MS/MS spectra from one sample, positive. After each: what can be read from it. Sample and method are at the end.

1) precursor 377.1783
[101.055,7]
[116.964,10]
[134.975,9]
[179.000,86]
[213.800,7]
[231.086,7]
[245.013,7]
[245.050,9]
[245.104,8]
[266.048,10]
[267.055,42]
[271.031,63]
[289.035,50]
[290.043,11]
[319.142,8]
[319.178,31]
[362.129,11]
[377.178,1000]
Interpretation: The ion is C15H30NaO9+. Another ion of the same compound would help confirm this. Retention time: 139 s.

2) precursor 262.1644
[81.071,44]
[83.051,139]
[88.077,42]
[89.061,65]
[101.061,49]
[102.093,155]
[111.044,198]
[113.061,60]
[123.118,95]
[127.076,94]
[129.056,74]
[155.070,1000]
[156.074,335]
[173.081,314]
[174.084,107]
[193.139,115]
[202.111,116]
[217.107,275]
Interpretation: Best ion formula, uncertain: C12H24NO5+. This scan alone may not settle the call. Some main peaks are unassigned, so the spectrum may be mixed. Retention time: 139 s.

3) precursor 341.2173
[87.045,44] [C4H7O2+]
[89.060,503] [C4H9O2+]
[103.076,539] [C5H11O2+]
[111.044,170] [C6H7O2+]
[129.055,52] [C6H9O3+]
[133.086,238]
[147.101,134] [C7H15O3+ (C8H18O5 lost)]
[155.070,274]
[156.074,67]
[159.067,80] [C7H11O4+ (C8H22O4 lost)]
[163.028,99]
[173.081,338]
[174.084,99]
[181.062,1000]
[199.096,52]
[217.107,710]
[218.110,302]
[261.133,64] [C12H21O6+ (C3H12O2 lost)]
Interpretation: Best ion formula, uncertain: C15H33O8+. Retention time: 140 s.

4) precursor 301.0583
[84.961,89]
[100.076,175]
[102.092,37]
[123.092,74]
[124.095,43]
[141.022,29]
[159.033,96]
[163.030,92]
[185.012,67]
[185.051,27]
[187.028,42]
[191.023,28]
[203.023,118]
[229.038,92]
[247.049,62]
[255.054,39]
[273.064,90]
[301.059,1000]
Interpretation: Likely metal adduct ion. Retention time: 140 s.

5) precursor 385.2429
[87.045,49] [C4H7O2+]
[89.060,890] [C4H9O2+]
[90.063,39]
[103.076,1000] [C5H11O2+]
[104.079,66]
[107.071,21]
[117.091,20]
[133.086,483]
[134.089,39]
[147.101,236] [C7H15O3+]
[148.105,24]
[177.112,79] [C8H17O4+]
[257.050,84]
Interpretation: [M+H]+ of C17H36O9; best candidate, uncertain: COCCOCCOCCOCCOCCOCCOCCOCCO. Class: Organooxygen compounds. Retention time: 142 s.
Possible structures for C17H36O9 [M+H]+ (probability): COCCOCCOCCOCCOCCOCCOCCOCCO: 0.53 | something else: 0.47

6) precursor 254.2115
[83.086,143] [C6H11+ (C9H17NO2 lost)]
[90.055,555] [C3H8NO2+ (C12H20 lost)]
[149.071,46]
[172.133,1000] [C9H18NO2+ (C6H10 lost)]
[173.137,126]
[195.198,33]
[238.099,157]
[254.211,382] [C15H28NO2+ (precursor)]
Interpretation: Best ion formula, uncertain: C15H28NO2+. Retention time: 144 s.

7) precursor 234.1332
[83.050,42] [C5H7O+ (C5H13NO4 lost)]
[89.060,45] [C4H9O2+ (C6H11NO3 lost)]
[101.060,47] [C5H9O2+ (C5H11NO3 lost)]
[111.044,276] [C6H7O2+ (C4H13NO3 lost)]
[124.046,113]
[129.055,62] [C6H9O3+ (C4H11NO2 lost)]
[133.051,48] [C5H9O4+ (C5H11NO lost)]
[146.041,132]
[155.047,89]
[155.070,424]
[156.073,42]
[173.081,563]
[174.084,61]
[199.096,73] [C10H15O4+ (H2O + NH3 lost)]
[214.067,166]
[214.086,43]
[217.107,1000] [C10H17O5+ (NH3 lost)]
[218.110,163]
Interpretation: [M+NH4]+ of C10H16O5; best candidate, uncertain: Lactone G (AA-DEG), O=C1CCCCC(=O)OCCOCCO1. Retention time: 144 s.
Possible structures for C10H16O5 [M+NH4]+ (probability): Lactone G (AA-DEG), O=C1CCCCC(=O)OCCOCCO1: 0.58 | something else: 0.42

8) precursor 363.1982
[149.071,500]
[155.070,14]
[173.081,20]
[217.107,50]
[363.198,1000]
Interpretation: The ion is C15H32NaO8+. Another ion of the same compound would help confirm this. Retention time: 145 s.

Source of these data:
Organism: Homo sapiens
MS platform: Q Exactive
Preparation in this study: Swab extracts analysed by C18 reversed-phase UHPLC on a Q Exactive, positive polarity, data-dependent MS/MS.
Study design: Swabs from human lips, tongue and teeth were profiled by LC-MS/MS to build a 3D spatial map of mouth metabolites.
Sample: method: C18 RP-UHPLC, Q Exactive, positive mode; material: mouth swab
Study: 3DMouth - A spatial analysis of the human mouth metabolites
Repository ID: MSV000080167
